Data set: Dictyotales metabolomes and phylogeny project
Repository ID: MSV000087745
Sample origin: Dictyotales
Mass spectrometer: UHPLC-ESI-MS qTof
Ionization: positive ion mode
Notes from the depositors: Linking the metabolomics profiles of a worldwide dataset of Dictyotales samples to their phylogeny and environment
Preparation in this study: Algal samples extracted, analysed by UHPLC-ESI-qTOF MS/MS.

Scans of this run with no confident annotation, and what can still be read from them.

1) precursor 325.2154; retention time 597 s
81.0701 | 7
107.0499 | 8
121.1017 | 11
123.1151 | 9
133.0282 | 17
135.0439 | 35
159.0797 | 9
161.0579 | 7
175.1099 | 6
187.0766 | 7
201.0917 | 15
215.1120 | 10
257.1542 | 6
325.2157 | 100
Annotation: Ion formula C22H29O2+; adduct and structure open.

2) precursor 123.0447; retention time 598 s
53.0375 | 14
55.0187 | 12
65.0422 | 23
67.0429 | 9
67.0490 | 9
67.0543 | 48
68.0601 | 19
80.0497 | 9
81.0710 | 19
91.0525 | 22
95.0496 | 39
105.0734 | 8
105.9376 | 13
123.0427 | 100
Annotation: Losses from the precursor: CO to 95.0496. Small ions: 95.0496 C6H7O+, 67.0543 C5H7+, 55.0187 C3H3O+. No confident formula. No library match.

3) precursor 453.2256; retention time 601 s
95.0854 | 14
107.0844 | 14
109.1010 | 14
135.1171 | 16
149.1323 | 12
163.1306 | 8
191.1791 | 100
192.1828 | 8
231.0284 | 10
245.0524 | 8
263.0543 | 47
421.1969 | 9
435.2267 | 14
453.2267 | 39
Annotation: Ion formula probably C27H33O6+.
Peaks:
- 453.2267: precursor
- 263.0543: C13H11O6+ (C14H22 lost)
- 231.0284: C12H7O5+
- 191.1791: C14H23+
- 149.1323: C11H17+
- 135.1171: C10H15+
- 109.1010: C8H13+
- 95.0854: C7H11+

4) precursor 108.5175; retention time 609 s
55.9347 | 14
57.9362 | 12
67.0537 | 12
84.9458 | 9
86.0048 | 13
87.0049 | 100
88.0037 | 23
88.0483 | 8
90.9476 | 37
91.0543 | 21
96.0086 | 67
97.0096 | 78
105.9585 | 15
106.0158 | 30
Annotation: No confident formula. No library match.

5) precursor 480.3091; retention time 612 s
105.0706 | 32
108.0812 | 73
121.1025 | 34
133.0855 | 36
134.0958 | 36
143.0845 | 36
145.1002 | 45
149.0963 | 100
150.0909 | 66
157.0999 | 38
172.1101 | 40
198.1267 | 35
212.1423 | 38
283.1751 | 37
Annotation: Small ions: 149.0963 C10H13O+, 134.0958 C9H12N+, 108.0812 C7H10N+, 105.0706 C8H9+. No confident formula. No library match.

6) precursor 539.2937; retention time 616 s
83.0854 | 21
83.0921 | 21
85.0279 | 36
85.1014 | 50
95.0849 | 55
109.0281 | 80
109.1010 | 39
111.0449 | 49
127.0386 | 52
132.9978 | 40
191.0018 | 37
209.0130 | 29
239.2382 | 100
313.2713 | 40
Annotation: Small ions: 111.0449 C6H7O2+, 109.1010 C8H13+, 95.0849 C7H11+, 85.1014 C6H13+, 85.0279 C4H5O2+, 83.0854 C6H11+. No confident formula. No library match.

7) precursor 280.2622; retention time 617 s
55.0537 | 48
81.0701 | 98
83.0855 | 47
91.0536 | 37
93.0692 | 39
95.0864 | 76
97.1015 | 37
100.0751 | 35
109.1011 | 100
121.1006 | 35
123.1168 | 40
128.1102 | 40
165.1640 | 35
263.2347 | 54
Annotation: A weak lead: FA 18:2 amide, C18H33NO, [M+H]+.
Peaks:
- 165.1640: C12H21+ (C6H13NO lost)
- 123.1168: C9H15+ (C9H19NO lost)
- 121.1006: C9H13+ (C9H21NO lost)
- 109.1011: C8H13+ (C10H21NO lost)
- 100.0751: C5H10NO+ (C13H24 lost)
- 97.1015: C7H13+ (C11H21NO lost)
- 95.0864: C7H11+ (C11H23NO lost)
- 93.0692: C7H9+ (C11H25NO lost)
- 91.0536: C7H7+ (C11H27NO lost)
- 83.0855: C6H11+ (C12H23NO lost)
- 81.0701: C6H9+ (C12H25NO lost)
- 55.0537: C4H7+

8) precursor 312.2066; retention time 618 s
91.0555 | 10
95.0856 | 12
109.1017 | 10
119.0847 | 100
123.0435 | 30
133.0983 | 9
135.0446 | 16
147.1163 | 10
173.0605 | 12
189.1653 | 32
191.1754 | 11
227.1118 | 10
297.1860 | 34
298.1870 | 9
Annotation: Small ions: 147.1163 C11H15+, 119.0847 C9H11+, 109.1017 C8H13+, 95.0856 C7H11+. No confident formula. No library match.

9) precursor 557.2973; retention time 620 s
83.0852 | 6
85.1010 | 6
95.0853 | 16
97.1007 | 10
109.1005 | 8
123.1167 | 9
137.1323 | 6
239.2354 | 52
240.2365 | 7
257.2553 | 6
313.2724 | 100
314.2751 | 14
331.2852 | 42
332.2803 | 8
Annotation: A weak lead: SQMG 16:0, C25H48O11S, [M+H]+.
Peaks:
- 331.2852: C19H39O4+
- 313.2724: C19H37O3+
- 137.1323: C10H17+
- 123.1167: C9H15+
- 109.1005: C8H13+
- 97.1007: C7H13+
- 95.0853: C7H11+
- 85.1010: C6H13+
- 83.0852: C6H11+

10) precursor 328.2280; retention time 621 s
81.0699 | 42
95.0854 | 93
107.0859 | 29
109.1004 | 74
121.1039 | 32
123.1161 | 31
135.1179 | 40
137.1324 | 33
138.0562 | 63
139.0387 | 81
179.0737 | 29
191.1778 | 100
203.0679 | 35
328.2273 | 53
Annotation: Small ions: 137.1324 C10H17+, 123.1161 C9H15+, 109.1004 C8H13+, 107.0859 C8H11+, 95.0854 C7H11+, 81.0699 C6H9+. No confident formula. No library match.

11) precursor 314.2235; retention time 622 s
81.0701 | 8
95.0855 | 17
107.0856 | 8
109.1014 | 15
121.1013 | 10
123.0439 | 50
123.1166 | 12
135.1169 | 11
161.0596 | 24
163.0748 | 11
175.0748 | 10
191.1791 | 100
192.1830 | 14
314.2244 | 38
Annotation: Small ions: 135.1169 C10H15+, 123.1166 C9H15+, 121.1013 C9H13+, 109.1014 C8H13+, 107.0856 C8H11+, 95.0855 C7H11+, 81.0701 C6H9+. Formula candidates: C17H33NO2P+ (95% of fragment height). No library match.

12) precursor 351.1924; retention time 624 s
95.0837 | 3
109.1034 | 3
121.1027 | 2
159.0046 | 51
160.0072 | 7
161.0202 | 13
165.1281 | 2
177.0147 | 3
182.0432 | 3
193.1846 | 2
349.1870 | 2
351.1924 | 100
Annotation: Ion formula probably C21H28NaO3+.
Peaks:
- 165.1281: C11H17O+ (C10H11NaO2 lost)
- 161.0202: C7H6NaO3+ (C14H22 lost)
- 159.0046: C7H4NaO3+ (C14H24 lost)

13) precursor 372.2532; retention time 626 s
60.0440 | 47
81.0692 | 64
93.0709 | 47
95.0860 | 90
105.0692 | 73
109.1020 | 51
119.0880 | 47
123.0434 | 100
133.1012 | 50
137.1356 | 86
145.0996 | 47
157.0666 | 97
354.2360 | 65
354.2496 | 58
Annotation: Ion formula probably C23H34NO3+. Some main peaks are unassigned, so the spectrum may be mixed.

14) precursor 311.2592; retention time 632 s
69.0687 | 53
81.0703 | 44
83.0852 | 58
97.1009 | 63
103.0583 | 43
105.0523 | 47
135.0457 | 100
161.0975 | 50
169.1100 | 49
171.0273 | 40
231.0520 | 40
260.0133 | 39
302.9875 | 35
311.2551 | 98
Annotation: Small ions: 97.1009 C7H13+, 83.0852 C6H11+, 81.0703 C6H9+. No confident formula. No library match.

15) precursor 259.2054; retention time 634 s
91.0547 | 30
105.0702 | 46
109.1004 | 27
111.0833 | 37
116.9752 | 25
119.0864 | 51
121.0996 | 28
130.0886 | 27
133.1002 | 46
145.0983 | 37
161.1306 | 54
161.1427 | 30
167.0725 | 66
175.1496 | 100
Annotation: Ion formula probably C18H27O+. Some main peaks are unassigned, so the spectrum may be mixed.
